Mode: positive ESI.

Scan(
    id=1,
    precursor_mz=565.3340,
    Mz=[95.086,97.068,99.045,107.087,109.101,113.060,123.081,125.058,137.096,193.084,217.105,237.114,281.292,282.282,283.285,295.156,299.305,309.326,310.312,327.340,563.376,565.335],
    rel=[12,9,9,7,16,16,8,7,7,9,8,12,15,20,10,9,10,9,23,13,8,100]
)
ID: Low-mass fragments fit 113.060 C6H9O2+, 107.087 C8H11+, 99.045 C5H7O2+, 95.086 C7H11+. Formula: undetermined. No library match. RT = 590 s

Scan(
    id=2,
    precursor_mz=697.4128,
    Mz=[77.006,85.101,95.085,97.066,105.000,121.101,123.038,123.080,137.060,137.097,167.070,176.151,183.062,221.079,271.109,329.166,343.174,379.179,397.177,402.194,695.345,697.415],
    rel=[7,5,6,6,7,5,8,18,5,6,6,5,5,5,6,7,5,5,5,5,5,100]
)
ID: Low-mass fragments fit 97.066 C6H9O+, 95.085 C7H11+, 85.101 C6H13+. Formula: undetermined. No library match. RT = 590 s

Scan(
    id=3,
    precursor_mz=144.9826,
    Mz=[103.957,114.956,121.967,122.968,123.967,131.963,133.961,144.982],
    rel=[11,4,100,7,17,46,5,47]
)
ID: Likely inorganic or metal-containing ion. RT = 591 s

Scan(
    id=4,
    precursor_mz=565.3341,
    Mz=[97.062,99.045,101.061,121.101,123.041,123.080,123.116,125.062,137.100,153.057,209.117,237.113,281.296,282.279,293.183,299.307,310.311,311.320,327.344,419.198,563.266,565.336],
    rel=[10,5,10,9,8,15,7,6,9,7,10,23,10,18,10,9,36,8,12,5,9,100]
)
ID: Low-mass fragments fit 123.116 C9H15+, 121.101 C9H13+, 99.045 C5H7O2+. Formula: undetermined. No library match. RT = 591 s

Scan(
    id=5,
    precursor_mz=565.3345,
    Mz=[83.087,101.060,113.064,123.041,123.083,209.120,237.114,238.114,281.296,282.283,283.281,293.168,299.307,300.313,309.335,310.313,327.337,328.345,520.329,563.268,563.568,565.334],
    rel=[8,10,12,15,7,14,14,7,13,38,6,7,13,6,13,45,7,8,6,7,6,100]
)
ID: Low-mass fragments fit 101.060 C5H9O2+. Formula: undetermined. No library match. RT = 592 s

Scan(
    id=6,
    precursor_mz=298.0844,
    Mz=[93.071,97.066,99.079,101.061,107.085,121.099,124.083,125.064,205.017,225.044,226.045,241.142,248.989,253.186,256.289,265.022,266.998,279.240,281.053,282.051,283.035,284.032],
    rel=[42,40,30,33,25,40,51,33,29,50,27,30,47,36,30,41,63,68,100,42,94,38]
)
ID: Low-mass fragments fit 101.061 C5H9O2+, 93.071 C7H9+. Formula: undetermined. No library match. RT = 593 s

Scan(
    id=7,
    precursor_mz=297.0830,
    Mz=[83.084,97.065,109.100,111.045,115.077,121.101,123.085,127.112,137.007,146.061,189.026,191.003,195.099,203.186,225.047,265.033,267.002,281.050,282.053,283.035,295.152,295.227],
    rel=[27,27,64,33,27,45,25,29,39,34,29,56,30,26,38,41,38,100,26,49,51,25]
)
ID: Formula: undetermined. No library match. RT = 594 s

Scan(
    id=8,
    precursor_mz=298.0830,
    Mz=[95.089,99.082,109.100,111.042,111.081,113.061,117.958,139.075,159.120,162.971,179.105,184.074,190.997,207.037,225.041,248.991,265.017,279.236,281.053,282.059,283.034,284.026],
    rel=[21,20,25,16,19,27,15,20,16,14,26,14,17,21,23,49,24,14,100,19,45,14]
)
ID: Low-mass fragments fit 113.061 C6H9O2+, 111.081 C7H11O+, 99.082 C6H11O+. Formula: undetermined. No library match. RT = 594 s

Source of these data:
Organism: Eggerthella lenta
Instrument: maXis
Preparation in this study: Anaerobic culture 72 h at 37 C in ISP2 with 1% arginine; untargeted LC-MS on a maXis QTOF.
Time: 72 h
Method: maXis
Setting: anaerobic, 37 C
Medium: ISP2 with 1% arginine
Strain: A2
Study: UCSF E lenta cultures of 30 isolates
